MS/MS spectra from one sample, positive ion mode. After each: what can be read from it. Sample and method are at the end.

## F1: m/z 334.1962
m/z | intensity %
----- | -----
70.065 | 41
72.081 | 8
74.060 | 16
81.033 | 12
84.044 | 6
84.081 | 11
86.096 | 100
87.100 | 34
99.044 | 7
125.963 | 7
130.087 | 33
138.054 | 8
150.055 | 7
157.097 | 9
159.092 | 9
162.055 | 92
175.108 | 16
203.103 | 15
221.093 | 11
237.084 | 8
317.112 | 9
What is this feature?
By mass alone: 159.092 C10H11N2+, 157.097 C7H13N2O2+, 130.087 C6H12NO2+, 99.044 C5H7O2+, 86.096 C5H12N+, 84.081 C5H10N+, 84.044 C4H6NO+, 81.033 C5H5O+, 74.060 C3H8NO+, 72.081 C4H10N+, 70.065 C4H8N+. Often a marker: 86.096 (leucine or isoleucine immonium), 70.065 (proline immonium); isomers are possible. Candidate ion formulas, none certain: C16H33NO2PS+ (60% of fragment height). Retention 1.0 min.

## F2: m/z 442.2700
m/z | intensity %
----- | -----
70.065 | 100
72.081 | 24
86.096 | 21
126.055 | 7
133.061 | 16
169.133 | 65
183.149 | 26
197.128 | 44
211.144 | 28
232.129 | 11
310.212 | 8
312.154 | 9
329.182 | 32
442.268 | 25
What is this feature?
By mass alone: 169.133 C9H17N2O+, 126.055 C6H8NO2+, 86.096 C5H12N+, 72.081 C4H10N+, 70.065 C4H8N+. Often a marker: 86.096 (leucine or isoleucine immonium), 70.065 (proline immonium); isomers are possible. Candidate ion formulas, none certain: C25H36N3O4+ (85% of fragment height). Retention 1.0 min.

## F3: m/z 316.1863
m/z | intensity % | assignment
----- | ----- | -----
60.045 | 10 | C2H6NO+
70.065 | 100 | C4H8N+
86.096 | 18 | C5H12N+
132.102 | 5 | C6H14NO2+ (C8H12N2O3 lost)
157.097 | 58 | C7H13N2O2+ (C7H13NO3 lost)
185.092 | 29 | C8H13N2O3+ (C6H13NO2 lost)
229.155 | 56 | C11H21N2O3+ (C3H5NO2 lost)
316.185 | 13 | C14H26N3O5+ (precursor)
Best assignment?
Tentatively Ser-Pro-Ile, CCC(C)C(NC(=O)C1CCCN1C(=O)C(N)CO)C(=O)O or a related isomer (C14H25N3O5, [M+H]+). Retention 1.0 min.
Structure candidates for C14H25N3O5 [M+H]+, most likely first: Ser-Pro-Ile, CCC(C)C(NC(=O)C1CCCN1C(=O)C(N)CO)C(=O)O (55%); Ser-Pro-Leu, CC(C)CC(NC(=O)C1CCCN1C(=O)C(N)CO)C(=O)O (10%); none of these (35%)

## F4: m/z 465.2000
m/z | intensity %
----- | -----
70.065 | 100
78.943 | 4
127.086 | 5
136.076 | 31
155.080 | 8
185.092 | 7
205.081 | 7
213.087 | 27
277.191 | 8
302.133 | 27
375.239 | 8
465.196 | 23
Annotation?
By mass alone: 136.076 C8H10NO+, 70.065 C4H8N+. Often a marker: 136.076 (tyrosine immonium), 70.065 (proline immonium); isomers are possible. Retention 1.0 min.

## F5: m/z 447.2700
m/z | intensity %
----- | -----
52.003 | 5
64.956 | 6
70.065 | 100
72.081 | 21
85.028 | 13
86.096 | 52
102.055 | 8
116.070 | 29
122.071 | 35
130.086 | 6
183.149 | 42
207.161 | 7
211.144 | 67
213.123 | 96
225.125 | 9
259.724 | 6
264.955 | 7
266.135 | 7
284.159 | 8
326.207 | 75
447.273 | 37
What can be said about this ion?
By mass alone: 130.086 C6H12NO2+, 122.071 C6H8N3+, 116.070 C5H10NO2+, 102.055 C4H8NO2+, 86.096 C5H12N+, 85.028 C4H5O2+, 72.081 C4H10N+, 70.065 C4H8N+. Often a marker: 86.096 (leucine or isoleucine immonium), 70.065 (proline immonium); isomers are possible. Retention 1.1 min.

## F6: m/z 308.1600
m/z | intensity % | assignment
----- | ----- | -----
59.019 | 7 | 
70.066 | 37 | C4H8N+
72.081 | 10 | C4H10N+
84.045 | 9 | C4H6NO+
84.081 | 100 | C5H10N+
100.075 | 11 | C5H10NO+
195.074 | 17 | 
211.105 | 12 | 
215.139 | 40 | C10H19N2O3+ (C5H3NO lost)
239.175 | 12 | 
243.170 | 38 | 
244.172 | 14 | 
308.156 | 77 | 
Identity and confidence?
Tentative composition C15H22N3O4+. Retention 1.1 min.

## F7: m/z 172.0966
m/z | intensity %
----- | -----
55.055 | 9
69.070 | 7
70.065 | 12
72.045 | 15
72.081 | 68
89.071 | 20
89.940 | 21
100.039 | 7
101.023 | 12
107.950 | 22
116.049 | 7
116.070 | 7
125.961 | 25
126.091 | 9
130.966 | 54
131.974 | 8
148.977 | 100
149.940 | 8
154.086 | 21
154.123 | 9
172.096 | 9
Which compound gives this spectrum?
The ion is C8H14NO3+. May be an in-source fragment. Much of the strong signal is not assigned to this ion. Retention 1.2 min.

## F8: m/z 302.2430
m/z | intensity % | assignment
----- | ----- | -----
72.081 | 51 | C4H10N+
86.096 | 37 | C5H12N+
98.096 | 26 | C6H12N+
115.123 | 5 | C6H15N2+ (C9H17NO3 lost)
116.107 | 100 | C6H14NO+ (C9H18N2O2 lost)
133.133 | 69 | C6H17N2O+ (C9H15NO2 lost)
142.123 | 24 | C8H16NO+ (C7H16N2O2 lost)
170.117 | 7 | C9H16NO2+ (C6H16N2O lost)
189.123 | 5 | C8H17N2O3+ (C7H15N lost)
199.180 | 12 | C11H23N2O+ (C4H9NO2 lost)
239.022 | 15 | 
257.034 | 9 | 
302.243 | 44 | C15H32N3O3+ (precursor)
Best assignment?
Ion C15H32N3O3+, likely [M+H]+ of C15H31N3O3; structure open. Likely class: Carboxylic acids and derivatives. Retention 1.2 min.

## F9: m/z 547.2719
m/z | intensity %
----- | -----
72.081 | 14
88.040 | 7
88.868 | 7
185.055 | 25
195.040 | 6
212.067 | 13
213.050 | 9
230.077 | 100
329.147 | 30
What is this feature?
By mass alone: 88.040 C3H6NO2+, 72.081 C4H10N+. Retention 1.2 min.

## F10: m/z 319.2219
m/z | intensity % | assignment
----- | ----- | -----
70.065 | 7 | C4H8N+
72.937 | 5 | 
81.034 | 4 | C5H5O+
84.081 | 100 | C5H10N+
86.097 | 7 | C5H12N+
120.080 | 6 | C8H10N+ (C7H21NO5 lost)
130.065 | 17 | C9H8N+ (C6H23NO5 lost)
130.086 | 73 | C6H12NO2+ (C9H19NO3 lost)
191.118 | 7 | 
194.974 | 5 | 
215.199 | 5 | 
235.868 | 5 | 
236.984 | 44 | 
239.023 | 6 | 
241.190 | 5 | C13H25N2O2+ (C2H6O3 lost)
254.996 | 35 | 
259.201 | 17 | C13H27N2O3+ (C2H4O2 lost)
260.001 | 9 | 
278.009 | 5 | 
296.022 | 5 | 
302.113 | 6 | 
319.222 | 61 | C15H31N2O5+ (precursor)
Annotation?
Tentative composition C15H31N2O5+. Retention 1.2 min.
Structure candidates for C15H30N2O5 [M+H]+, most likely first: Pegvaliase, COCCOCCCCCC(=O)NCCCCC(N)C(=O)O (23%); none of these (77%)

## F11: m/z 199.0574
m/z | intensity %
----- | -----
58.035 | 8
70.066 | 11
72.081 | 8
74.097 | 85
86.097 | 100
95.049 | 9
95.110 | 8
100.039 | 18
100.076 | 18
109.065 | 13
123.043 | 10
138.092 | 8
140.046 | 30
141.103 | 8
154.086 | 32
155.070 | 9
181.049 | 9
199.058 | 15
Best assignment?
Unknown. Retention 1.2 min.

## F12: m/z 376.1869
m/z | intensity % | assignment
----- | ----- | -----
70.065 | 100 | C4H8N+
86.096 | 7 | C5H12N+
116.070 | 15 | C5H10NO2+
136.076 | 42 | C8H10NO+
213.123 | 51 | C10H17N2O3+ (C9H9NO2 lost)
233.128 | 32 | C13H17N2O2+ (C6H9NO3 lost)
261.124 | 19 | C14H17N2O3+ (C5H9NO2 lost)
What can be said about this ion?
Likely Tyr-Pro-Pro, NC(Cc1ccc(O)cc1)C(=O)N1CCCC1C(=O)N1CCCC1C(=O)O or a close isomer (C19H25N3O5, [M+H]+). Likely class: Polypeptides. Retention 1.3 min.
Structure candidates for C19H25N3O5 [M+H]+, most likely first: Tyr-Pro-Pro, NC(Cc1ccc(O)cc1)C(=O)N1CCCC1C(=O)N1CCCC1C(=O)O (75%); none of these (25%)

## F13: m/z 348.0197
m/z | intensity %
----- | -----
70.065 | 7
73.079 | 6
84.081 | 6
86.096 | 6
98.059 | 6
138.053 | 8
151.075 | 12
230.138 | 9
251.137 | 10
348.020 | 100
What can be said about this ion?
Tentative composition C11H11N5NaO3S2+. Another ion of the same compound would help confirm this. Retention 1.5 min.

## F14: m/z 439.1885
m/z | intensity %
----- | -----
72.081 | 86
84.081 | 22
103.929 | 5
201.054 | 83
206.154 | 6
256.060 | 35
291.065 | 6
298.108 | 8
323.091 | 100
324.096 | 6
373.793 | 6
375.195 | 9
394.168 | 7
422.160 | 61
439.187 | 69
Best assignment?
Candidate ion formulas, none certain: C20H29FN4O4P+ (81% of fragment height). Under C20H29FN4O4P+: main product ions: 394.168 C19H26FN3O3P+, 323.091 C13H16N4O4P+, 84.081 C5H10N+, 72.081 C4H10N+. Retention 1.5 min.

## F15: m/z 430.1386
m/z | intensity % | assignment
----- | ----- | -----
61.011 | 15 | C2H5S+
69.034 | 5 | C4H5O+
70.065 | 51 | C4H8N+
84.081 | 12 | C5H10N+
97.028 | 12 | C5H5O2+
136.062 | 100 | C5H6N5+
145.032 | 12 | C6H9O2S+
162.173 | 5 | 
163.042 | 24 | C6H11O3S+
187.108 | 8 | C8H15N2O3+
217.119 | 9 | C9H17N2O4+
298.096 | 27 | C11H16N5O3S+ (C5H8O4 lost)
302.149 | 9 | 
328.794 | 7 | 
368.361 | 7 | 
Annotation?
Ion C16H24N5O7S+, likely [M+H]+ of C16H23N5O7S; structure open. This scan alone may not settle the call. Retention 1.5 min.
Structure candidates for C16H23N5O7S [M+H]+, most likely first: CSCC1OC(n2cnc3c(NC4OC(CO)C(O)C4O)ncnc32)C(O)C1O (in silico) (14%); none of these (86%)

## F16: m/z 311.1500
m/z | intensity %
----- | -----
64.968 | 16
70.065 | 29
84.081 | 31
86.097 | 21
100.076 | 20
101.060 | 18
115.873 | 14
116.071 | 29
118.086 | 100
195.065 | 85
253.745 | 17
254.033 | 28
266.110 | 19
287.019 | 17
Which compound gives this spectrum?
By mass alone: 118.086 C5H12NO2+, 101.060 C5H9O2+, 100.076 C5H10NO+, 86.097 C5H12N+, 84.081 C5H10N+, 70.065 C4H8N+. Often a marker: 86.097 (leucine or isoleucine immonium), 84.081 (lysine or pipecolate immonium), 70.065 (proline immonium); isomers are possible. Retention 1.5 min.

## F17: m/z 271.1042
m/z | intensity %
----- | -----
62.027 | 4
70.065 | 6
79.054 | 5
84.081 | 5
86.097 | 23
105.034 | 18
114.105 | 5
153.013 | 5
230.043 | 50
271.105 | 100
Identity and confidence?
By mass alone: 86.097 C5H12N+, 84.081 C5H10N+, 79.054 C6H7+, 70.065 C4H8N+. Often a marker: 86.097 (leucine or isoleucine immonium); isomers are possible. Retention 1.5 min.

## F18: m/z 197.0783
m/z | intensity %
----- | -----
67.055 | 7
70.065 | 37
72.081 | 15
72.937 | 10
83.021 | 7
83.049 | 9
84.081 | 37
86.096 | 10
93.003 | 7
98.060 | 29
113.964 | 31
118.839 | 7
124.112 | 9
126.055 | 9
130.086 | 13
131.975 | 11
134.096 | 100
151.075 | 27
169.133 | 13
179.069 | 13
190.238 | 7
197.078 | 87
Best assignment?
By mass alone: 130.086 C6H12NO2+, 126.055 C6H8NO2+, 83.049 C5H7O+, 67.055 C5H7+. Retention 1.6 min.

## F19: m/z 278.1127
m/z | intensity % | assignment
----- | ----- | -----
70.065 | 8 | C4H8N+
72.081 | 9 | C4H10N+
86.096 | 4 | C5H12N+ (C8H4N2O4 lost)
105.033 | 4 | C7H5O+ (C6H11N3O3 lost)
114.066 | 9 | C4H8N3O+ (C9H8O3 lost)
120.045 | 5 | C7H6NO+ (C6H10N2O3 lost)
132.081 | 3 | C9H10N+ (C4H6N2O4 lost)
136.076 | 5 | C8H10NO+ (C5H6N2O3 lost)
141.066 | 21 | C6H9N2O2+ (C7H7NO2 lost)
156.138 | 8 | 
174.149 | 4 | 
176.070 | 4 | C10H10NO2+ (C3H6N2O2 lost)
186.091 | 9 | C12H12NO+ (CH4N2O3 lost)
210.044 | 9 | 
231.113 | 3 | 
232.107 | 9 | C12H14N3O2+ (CH2O2 lost)
236.023 | 8 | 
237.007 | 3 | 
254.034 | 8 | 
256.054 | 4 | 
260.103 | 36 | C13H14N3O3+ (H2O lost)
278.113 | 100 | C13H16N3O4+ (precursor)
Best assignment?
Tentative composition C13H16N3O4+. Retention 1.6 min.

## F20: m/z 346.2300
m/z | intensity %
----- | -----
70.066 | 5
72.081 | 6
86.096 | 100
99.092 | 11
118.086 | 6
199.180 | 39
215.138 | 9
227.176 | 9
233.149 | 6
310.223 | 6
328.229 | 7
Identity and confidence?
By mass alone: 118.086 C5H12NO2+, 99.092 C5H11N2+, 86.096 C5H12N+, 72.081 C4H10N+. Often a marker: 86.096 (leucine or isoleucine immonium); isomers are possible. Retention 1.6 min.

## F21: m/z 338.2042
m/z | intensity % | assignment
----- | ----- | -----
60.056 | 5 | 
62.921 | 2 | 
70.065 | 2 | C4H8N+
74.986 | 2 | 
86.096 | 4 | C5H12N+
112.037 | 18 | C3H7NNaO2+
130.065 | 2 | C9H8N+
164.069 | 17 | C7H11NNaO2+ (C8H18N2O2 lost)
183.188 | 2 | 
225.120 | 3 | 
267.167 | 25 | C12H24N2NaO3+ (C3H5NO lost)
282.028 | 5 | 
338.204 | 100 | C15H29N3NaO4+ (precursor)
Best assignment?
Ion C15H29N3NaO4+, likely [M+Na]+ of C15H29N3O4; structure open. This scan alone may not settle the call. Retention 1.6 min.
Structure candidates for C15H29N3O4 [M+Na]+, most likely first: CC(C)C(N)C(=O)NC(C(=O)NC(C(=O)O)C(C)C)C(C)C (30%); none of these (70%)

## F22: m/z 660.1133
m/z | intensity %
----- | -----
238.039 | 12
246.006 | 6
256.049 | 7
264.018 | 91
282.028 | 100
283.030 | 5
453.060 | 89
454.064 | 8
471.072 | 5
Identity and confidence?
Candidate ion formulas, none certain: C30H28Cl2N3O10+ (100% of fragment height). Retention 1.7 min.

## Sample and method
Source: Homo sapiens
Instrument: Q Exactive
Preparation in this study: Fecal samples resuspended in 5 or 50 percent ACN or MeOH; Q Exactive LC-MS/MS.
Sample metadata: extract: 5% acetonitrile; material: feces
Data set: Fecal characterization test dataset
